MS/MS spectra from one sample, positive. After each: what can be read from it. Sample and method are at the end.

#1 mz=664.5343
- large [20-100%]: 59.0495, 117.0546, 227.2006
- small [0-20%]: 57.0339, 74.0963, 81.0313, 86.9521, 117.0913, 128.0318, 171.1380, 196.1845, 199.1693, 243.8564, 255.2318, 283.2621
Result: [M+NH4]+ of C36H70O9; a weak lead is CCCCCCCCCCCCCCCC(=O)OCCOCCOCCOCCOCCOCCOC(=O)CCCCCCC or something close to it. This scan alone may not settle the call. Elutes at 566 s.
Structure candidates for C36H70O9 [M+NH4]+, most likely first: CCCCCCCCCCCCCCCC(=O)OCCOCCOCCOCCOCCOCCOC(=O)CCCCCCC (24%); CCCCCCCCCCCC(=O)OCCOCCOCCOCCOCCOCCOC(=O)CCCCCCCCCCC (23%); CCCCCCCCCCCCCC(=O)OCCOCCOCCOCCOCCOCCOC(=O)CCCCCCCCC (in silico) (4%); none of these (49%)
Peaks: 283.2621 C18H35O2+; 255.2318 C16H31O2+; 227.2006 C14H27O2+; 199.1693 C12H23O2+; 171.1380 C10H19O2+; 117.0913 C6H13O2+; 117.0546 C5H9O3+; 59.0495 C3H7O+

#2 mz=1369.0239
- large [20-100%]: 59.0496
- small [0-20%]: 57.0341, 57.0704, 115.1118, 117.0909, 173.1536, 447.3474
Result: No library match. No formula scored well. Small ions: 173.1536 C10H21O2+, 117.0909 C6H13O2+, 115.1118 C7H15O+, 59.0496 C3H7O+, 57.0704 C4H9+. Elutes at 567 s.

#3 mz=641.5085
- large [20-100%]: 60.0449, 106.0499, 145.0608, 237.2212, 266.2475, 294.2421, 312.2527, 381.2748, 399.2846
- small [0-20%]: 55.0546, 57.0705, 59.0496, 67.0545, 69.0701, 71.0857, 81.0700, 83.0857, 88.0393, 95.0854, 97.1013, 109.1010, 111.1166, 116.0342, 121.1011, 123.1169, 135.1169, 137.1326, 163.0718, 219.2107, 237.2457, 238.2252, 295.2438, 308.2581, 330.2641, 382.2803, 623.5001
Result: Likely formula C36H68N2O7 ([M+H]+, ion C36H69N2O7+). Likely class: Carboxylic acids and derivatives. Elutes at 569 s.
Structure candidates for C36H68N2O7 [M+H]+, most likely first: CC(C)CCCCCCCCCCCC(=O)OC(CCCCCCCCCCC(C)C)CC(=O)NCC(=O)NC(CO)C(=O)O (10%); Topostin D (D640), CCCCCCCCCCCCCC(CC(=O)NCC(=O)NC(CO)C(=O)O)OC(=O)CCCCCCCCCCCC(C)C (8%); none of these (82%)
Peaks: 399.2846 C21H39N2O5+; 381.2748 C21H37N2O4+; 330.2641 C18H36NO4+; 312.2527 C18H34NO3+; 294.2421 C18H32NO2+; 266.2475 C17H32NO+; 237.2212 C16H29O+; 219.2107 C16H27+; 145.0608 C5H9N2O3+; 137.1326 C10H17+; 135.1169 C10H15+; 121.1011 C9H13+; 116.0342 C4H6NO3+; 111.1166 C8H15+; 106.0499 C3H8NO3+; 97.1013 C7H13+; 95.0854 C7H11+; 88.0393 C3H6NO2+; 83.0857 C6H11+; 81.0700 C6H9+; 71.0857 C5H11+; 69.0701 C5H9+; 60.0449 C2H6NO+; 59.0496 C3H7O+; 57.0705 C4H9+

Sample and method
Organism: Homo sapiens
Mass spectrometer: Q Exactive
Study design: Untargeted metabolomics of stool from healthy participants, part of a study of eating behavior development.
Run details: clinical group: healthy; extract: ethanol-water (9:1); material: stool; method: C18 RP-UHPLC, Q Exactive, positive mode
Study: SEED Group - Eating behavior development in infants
Tags: Metabolomics
Accession: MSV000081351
